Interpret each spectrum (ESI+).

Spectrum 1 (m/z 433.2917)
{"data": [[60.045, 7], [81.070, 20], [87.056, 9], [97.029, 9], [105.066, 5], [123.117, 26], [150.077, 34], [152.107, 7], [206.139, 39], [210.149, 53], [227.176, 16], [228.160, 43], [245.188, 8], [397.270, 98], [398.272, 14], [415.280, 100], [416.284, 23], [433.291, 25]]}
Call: The ion is C21H41N2O7+. RT = 461 s

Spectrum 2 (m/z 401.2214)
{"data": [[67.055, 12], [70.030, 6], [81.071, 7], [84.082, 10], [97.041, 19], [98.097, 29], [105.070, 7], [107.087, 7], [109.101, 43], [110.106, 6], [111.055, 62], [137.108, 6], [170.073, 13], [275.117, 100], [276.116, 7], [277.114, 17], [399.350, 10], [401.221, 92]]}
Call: Fragments with one fitting formula: 137.108 C8H13N2+, 109.101 C8H13+, 98.097 C6H12N+, 81.071 C6H9+, 70.030 C3H4NO+, 67.055 C5H7+. No confident formula. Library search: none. RT = 463 s

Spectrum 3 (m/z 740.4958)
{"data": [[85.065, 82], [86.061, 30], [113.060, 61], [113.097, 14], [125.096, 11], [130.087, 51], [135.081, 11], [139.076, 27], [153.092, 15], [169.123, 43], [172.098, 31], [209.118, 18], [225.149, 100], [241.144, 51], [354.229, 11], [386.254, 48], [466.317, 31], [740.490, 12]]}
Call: Ion formula probably C40H70NO11+. Confidence 0.61. RT = 465 s.
Peaks:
- 85.065 = C5H9O+
- 113.060 = C6H9O2+
- 113.097 = C7H13O+
- 125.096 = C8H13O+
- 135.081 = C9H11O+
- 139.076 = C8H11O2+
- 153.092 = C9H13O2+
- 169.123 = C10H17O2+
- 172.098 = C8H14NO3+
- 209.118 = C12H17O3+
- 225.149 = C13H21O3+
- 241.144 = C13H21O4+
- 354.229 = C19H32NO5+
- 740.490 = C40H70NO11+ precursor

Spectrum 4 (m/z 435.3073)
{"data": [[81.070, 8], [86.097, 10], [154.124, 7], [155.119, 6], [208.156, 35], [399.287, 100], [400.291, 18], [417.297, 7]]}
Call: C21H43N2O7+; most likely C21H42N2O7 as [M+H]+. No structure assigned. Confidence 0.84. RT = 472 s.
Peaks:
- 81.070 = C6H9+
- 86.097 = C5H12N+
- 154.124 = C9H16NO+
- 155.119 = C8H15N2O+
- 208.156 = C9H22NO4+
- 399.287 = C21H39N2O5+
- 417.297 = C21H41N2O6+

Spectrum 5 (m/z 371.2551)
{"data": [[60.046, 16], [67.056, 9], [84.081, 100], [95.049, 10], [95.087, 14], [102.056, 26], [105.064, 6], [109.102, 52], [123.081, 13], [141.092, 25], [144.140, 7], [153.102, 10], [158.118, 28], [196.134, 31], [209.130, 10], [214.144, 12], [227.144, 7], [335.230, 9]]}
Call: C19H35N2O5+; most likely C19H34N2O5 as [M+H]+. No structure assigned. Confidence 0.89. RT = 472 s.
Peaks:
- 60.046 = C2H6NO+
- 84.081 = C5H10N+
- 95.049 = C6H7O+
- 95.087 = C7H11+
- 102.056 = C4H8NO2+
- 109.102 = C8H13+
- 123.081 = C8H11O+
- 141.092 = C8H13O2+
- 144.140 = C8H18NO+
- 158.118 = C8H16NO2+
- 196.134 = C11H18NO2+
- 209.130 = C11H17N2O2+
- 214.144 = C11H20NO3+
- 227.144 = C16H19O+

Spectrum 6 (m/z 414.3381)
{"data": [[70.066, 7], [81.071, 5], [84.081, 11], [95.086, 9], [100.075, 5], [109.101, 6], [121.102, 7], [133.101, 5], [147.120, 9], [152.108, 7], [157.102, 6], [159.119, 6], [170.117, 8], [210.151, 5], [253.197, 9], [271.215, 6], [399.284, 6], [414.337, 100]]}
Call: C27H44NO2+; most likely C27H43NO2 as [M+H]+. No structure assigned. Confidence 0.86. RT = 473 s.
Peaks:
- 70.066 = C4H8N+
- 81.071 = C6H9+
- 84.081 = C5H10N+
- 95.086 = C7H11+
- 109.101 = C8H13+
- 121.102 = C9H13+
- 152.108 = C9H14NO+
- 157.102 = C12H13+
- 210.151 = C12H20NO2+
- 253.197 = C19H25+
- 414.337 = C27H44NO2+ precursor
Ranked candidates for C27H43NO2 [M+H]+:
- Solasodine, CC1CCC2(NC1)OC1CC3C4CC=C5CC(O)CCC5(C)C4CCC3(C)C1C2C, p=0.39
- CC1CCC2(NC1)OC1CC3C4CC=C5CC(O)CCC5(C)C4CCC3C1(C)C2C, p=0.08
- CCC1CCC2(CC3C(CC4C5CC=C6CC(O)CCC6(C)C5CCC34C)O2)NC1, p=0.07
- not listed, p=0.46

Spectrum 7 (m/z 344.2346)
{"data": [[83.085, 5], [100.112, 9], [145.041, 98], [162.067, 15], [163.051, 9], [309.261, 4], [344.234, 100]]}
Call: Ion formula probably C20H30N3O2+. Confidence 0.53. RT = 474 s.
Peaks:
- 83.085 = C6H11+
- 100.112 = C6H14N+
- 145.041 = C8H5N2O+
- 162.067 = C8H8N3O+
- 163.051 = C8H7N2O2+
- 344.234 = C20H30N3O2+ precursor

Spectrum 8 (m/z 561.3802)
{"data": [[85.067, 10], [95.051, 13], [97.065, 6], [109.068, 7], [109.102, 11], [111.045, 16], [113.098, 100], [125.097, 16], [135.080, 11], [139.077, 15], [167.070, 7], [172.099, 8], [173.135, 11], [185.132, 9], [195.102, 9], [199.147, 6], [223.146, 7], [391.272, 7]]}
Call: The ion is C33H53O7+. Much of the strong signal is not assigned to this ion. RT = 476 s

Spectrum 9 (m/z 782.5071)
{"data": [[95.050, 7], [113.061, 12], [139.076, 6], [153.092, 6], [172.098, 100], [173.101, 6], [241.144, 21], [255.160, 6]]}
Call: Fragments with one fitting formula: 172.098 C8H14NO3+, 153.092 C9H13O2+, 139.076 C8H11O2+, 113.061 C6H9O2+, 95.050 C6H7O+. No confident formula. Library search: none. RT = 496 s

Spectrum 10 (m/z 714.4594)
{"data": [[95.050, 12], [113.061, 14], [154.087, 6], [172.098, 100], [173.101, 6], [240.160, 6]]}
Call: Candidate ion formulas, none certain: C41H64NO9+ (score 0.72, explains 87%). If right, neutral C41H63NO9, [M+H]+. Under C41H64NO9+: assigned ions: 240.160 C13H22NO3+, 172.098 C8H14NO3+, 154.087 C8H12NO2+, 113.061 C6H9O2+, 95.050 C6H7O+. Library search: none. RT = 496 s

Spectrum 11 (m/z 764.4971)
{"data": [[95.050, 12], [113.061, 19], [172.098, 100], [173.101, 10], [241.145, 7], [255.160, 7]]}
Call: Fragments with one fitting formula: 172.098 C8H14NO3+, 113.061 C6H9O2+, 95.050 C6H7O+. No confident formula. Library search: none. RT = 497 s

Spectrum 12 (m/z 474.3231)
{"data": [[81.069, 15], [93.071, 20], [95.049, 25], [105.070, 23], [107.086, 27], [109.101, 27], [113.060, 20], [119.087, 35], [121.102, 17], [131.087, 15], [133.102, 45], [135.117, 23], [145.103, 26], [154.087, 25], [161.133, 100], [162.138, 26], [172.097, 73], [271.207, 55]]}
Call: Ion formula probably C28H44NO5+. Confidence 0.59. RT = 499 s.
Peaks:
- 81.069 = C6H9+
- 93.071 = C7H9+
- 95.049 = C6H7O+
- 105.070 = C8H9+
- 107.086 = C8H11+
- 109.101 = C8H13+
- 113.060 = C6H9O2+
- 119.087 = C9H11+
- 121.102 = C9H13+
- 131.087 = C10H11+
- 133.102 = C10H13+
- 135.117 = C10H15+
- 154.087 = C8H12NO2+
- 161.133 = C12H17+
- 172.097 = C8H14NO3+
- 271.207 = C19H27O+

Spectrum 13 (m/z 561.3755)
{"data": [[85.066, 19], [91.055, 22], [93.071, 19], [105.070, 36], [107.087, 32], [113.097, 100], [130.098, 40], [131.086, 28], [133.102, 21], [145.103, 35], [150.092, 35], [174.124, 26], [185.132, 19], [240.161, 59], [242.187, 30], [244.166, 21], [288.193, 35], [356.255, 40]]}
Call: Fragments with one fitting formula: 174.124 C7H16N3O2+, 150.092 C9H12NO+, 133.102 C10H13+, 131.086 C10H11+, 130.098 C5H12N3O+, 113.097 C7H13O+, 105.070 C8H9+, 91.055 C7H7+, 85.066 C5H9O+. Commonly read as 91.055 (benzyl or tropylium), though other structures fit. No confident formula. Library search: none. RT = 501 s

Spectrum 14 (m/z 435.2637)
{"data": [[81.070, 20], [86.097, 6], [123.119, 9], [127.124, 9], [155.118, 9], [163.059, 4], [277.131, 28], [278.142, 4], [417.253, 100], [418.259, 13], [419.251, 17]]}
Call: Fragments with one fitting formula: 86.097 C5H12N+, 81.070 C6H9+. Candidate ion formulas, none certain: C20H40N2O6P+ (score 0.09, explains 49%). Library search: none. RT = 501 s

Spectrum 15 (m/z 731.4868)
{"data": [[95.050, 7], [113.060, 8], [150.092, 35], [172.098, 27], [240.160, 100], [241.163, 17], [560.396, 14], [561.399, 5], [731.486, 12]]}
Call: Fragments with one fitting formula: 172.098 C8H14NO3+, 150.092 C9H12NO+, 113.060 C6H9O2+, 95.050 C6H7O+. No confident formula. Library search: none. RT = 501 s

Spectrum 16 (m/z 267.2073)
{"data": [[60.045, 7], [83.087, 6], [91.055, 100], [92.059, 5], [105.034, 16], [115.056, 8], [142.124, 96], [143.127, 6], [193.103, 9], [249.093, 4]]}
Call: C15H27N2O2+; most likely C15H26N2O2 as [M+H]+. No structure assigned. Confidence 0.74. RT = 503 s.
Peaks:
- 60.045 = C2H6NO+
- 83.087 = C6H11+
- 91.055 = C7H7+
- 105.034 = C7H5O+
- 142.124 = C8H16NO+
Ranked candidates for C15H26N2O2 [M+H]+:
- N-cyclohexyl-N-(cyclohexylcarbamoyl)acetamide, CC(=O)N(C(=O)NC1CCCCC1)C1CCCCC1, p=0.10
- not listed, p=0.90

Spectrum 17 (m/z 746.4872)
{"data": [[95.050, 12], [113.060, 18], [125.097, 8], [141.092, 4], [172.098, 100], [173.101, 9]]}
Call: Fragments with one fitting formula: 172.098 C8H14NO3+, 125.097 C8H13O+, 113.060 C6H9O2+, 95.050 C6H7O+. Candidate ion formulas, none certain: C42H68NO10+ (score 0.18, explains 91%). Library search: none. RT = 504 s

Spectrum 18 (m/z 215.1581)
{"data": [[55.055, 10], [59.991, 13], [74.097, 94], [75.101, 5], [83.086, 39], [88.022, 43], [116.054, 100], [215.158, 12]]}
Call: [M+H]+ of C11H22N2S, probably 3-cyclohexyl-1,1-diethylthiourea, CCN(CC)C(=S)NC1CCCCC1. Likely class: Thioureas. Confidence 0.76. RT = 506 s.
Peaks:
- 55.055 = C4H7+
- 59.991 = CH2NS+
- 74.097 = C4H12N+ (piece *N(CC)CC)
- 83.086 = C6H11+ (piece *C1CCCCC1)
- 88.022 = C3H6NS+
- 116.054 = C5H10NS+ (piece *C(=S)N(CC)CC)
- 215.158 = C11H23N2S+ precursor
Ranked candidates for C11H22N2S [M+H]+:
- 3-cyclohexyl-1,1-diethylthiourea, CCN(CC)C(=S)NC1CCCCC1, p=0.76
- not listed, p=0.24

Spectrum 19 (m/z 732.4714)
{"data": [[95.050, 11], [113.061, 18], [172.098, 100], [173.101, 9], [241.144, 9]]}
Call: Fragments with one fitting formula: 172.098 C8H14NO3+, 113.061 C6H9O2+, 95.050 C6H7O+. No confident formula. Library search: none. RT = 506 s

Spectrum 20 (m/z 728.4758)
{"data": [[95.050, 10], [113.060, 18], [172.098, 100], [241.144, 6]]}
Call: Fragments with one fitting formula: 172.098 C8H14NO3+, 113.060 C6H9O2+, 95.050 C6H7O+. Candidate ion formulas, none certain: C42H66NO9+ (score 0.40, explains 94%); C39H70NO9S+ (score 0.21, explains 100%); C37H71NNaO9S+ (score 0.09, explains 100%). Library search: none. RT = 507 s

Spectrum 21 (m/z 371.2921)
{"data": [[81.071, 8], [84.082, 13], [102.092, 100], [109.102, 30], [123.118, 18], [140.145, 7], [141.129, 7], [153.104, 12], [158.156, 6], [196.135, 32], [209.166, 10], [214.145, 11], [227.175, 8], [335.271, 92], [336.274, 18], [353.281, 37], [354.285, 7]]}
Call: C20H39N2O4+; most likely C20H38N2O4 as [M+H]+. No structure assigned. Likely class: Carboxylic acids and derivatives. Confidence 0.89. RT = 507 s.
Peaks:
- 81.071 = C6H9+
- 84.082 = C5H10N+
- 102.092 = C5H12NO+
- 109.102 = C8H13+
- 123.118 = C9H15+
- 140.145 = C9H18N+
- 141.129 = C9H17O+
- 153.104 = C8H13N2O+
- 158.156 = C9H20NO+
- 196.135 = C11H18NO2+
- 209.166 = C12H21N2O+
- 214.145 = C11H20NO3+
- 335.271 = C20H35N2O2+
- 353.281 = C20H37N2O3+

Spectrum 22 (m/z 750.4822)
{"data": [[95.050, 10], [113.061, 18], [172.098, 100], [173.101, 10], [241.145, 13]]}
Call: Fragments with one fitting formula: 172.098 C8H14NO3+, 113.061 C6H9O2+, 95.050 C6H7O+. Candidate ion formulas, none certain: C38H72NO11S+ (score 0.31, explains 93%). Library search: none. RT = 508 s

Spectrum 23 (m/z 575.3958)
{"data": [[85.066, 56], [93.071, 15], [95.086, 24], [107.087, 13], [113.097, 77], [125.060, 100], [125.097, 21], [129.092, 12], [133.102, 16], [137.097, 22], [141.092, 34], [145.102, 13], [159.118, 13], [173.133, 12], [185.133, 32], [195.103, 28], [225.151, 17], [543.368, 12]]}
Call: Ion formula probably C34H55O7+. Confidence 0.79. RT = 515 s.
Peaks:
- 85.066 = C5H9O+
- 93.071 = C7H9+
- 95.086 = C7H11+
- 107.087 = C8H11+
- 113.097 = C7H13O+
- 125.060 = C7H9O2+
- 125.097 = C8H13O+
- 129.092 = C7H13O2+
- 133.102 = C10H13+
- 137.097 = C9H13O+
- 141.092 = C8H13O2+
- 145.102 = C11H13+
- 159.118 = C12H15+
- 173.133 = C13H17+
- 185.133 = C14H17+
- 195.103 = C11H15O3+
- 225.151 = C13H21O3+

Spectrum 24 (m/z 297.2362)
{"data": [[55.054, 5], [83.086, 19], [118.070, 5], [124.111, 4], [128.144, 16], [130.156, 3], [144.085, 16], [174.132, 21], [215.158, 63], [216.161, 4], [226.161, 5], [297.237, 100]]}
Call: Candidate ion formulas, none certain: C17H33N2S+ (score 0.86, explains 69%). If right, neutral C17H32N2S, [M+H]+. Under C17H33N2S+: main product ions: 215.158 C11H23N2S+, 174.132 C9H20NS+, 144.085 C7H14NS+, 128.144 C8H18N+, 118.070 C5H12NS+, 83.086 C6H11+, 55.054 C4H7+. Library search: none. RT = 517 s

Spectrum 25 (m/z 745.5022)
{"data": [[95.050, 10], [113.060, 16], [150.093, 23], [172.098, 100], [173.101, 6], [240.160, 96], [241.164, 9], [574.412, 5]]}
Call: Fragments with one fitting formula: 172.098 C8H14NO3+, 150.093 C9H12NO+, 113.060 C6H9O2+, 95.050 C6H7O+. No confident formula. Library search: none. RT = 520 s

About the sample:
Organism: Streptomyces sp. BRA-346
Instrument: ESI-qQTOF Impact II
Preparation in this study: Ethyl acetate extraction of 7-day cultures in A1 medium, resuspended in DMSO; BEH C18 UPLC, Bruker Impact II qTOF, positive mode, data-dependent MS/MS.
Sample metadata: dose: 100 uM; extract: ethyl acetate crude extract; treatment: procaine; method: positive mode UPLC-MS/MS
Project: Streptomyces sp. BRA-346 ChemicalElicitation Sup
Keywords: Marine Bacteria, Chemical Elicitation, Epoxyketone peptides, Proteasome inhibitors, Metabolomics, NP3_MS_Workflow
